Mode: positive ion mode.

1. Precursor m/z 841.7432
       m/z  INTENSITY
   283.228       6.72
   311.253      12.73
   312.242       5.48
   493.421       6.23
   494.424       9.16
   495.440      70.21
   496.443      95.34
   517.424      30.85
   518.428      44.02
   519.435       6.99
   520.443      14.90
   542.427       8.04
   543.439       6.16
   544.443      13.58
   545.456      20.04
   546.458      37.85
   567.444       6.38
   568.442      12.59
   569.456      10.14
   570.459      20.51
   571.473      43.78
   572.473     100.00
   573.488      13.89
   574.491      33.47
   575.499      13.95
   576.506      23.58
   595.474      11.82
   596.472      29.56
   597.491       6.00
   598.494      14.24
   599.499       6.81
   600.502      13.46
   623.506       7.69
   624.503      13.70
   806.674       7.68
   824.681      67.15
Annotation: Reads as siloxane background ion. A better scan would help confirm this. Estimated probability 0.86. Retention time: 9.7 min.

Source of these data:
Run type: pooled QC
Method: positive mode QTOF lipidomics
Title: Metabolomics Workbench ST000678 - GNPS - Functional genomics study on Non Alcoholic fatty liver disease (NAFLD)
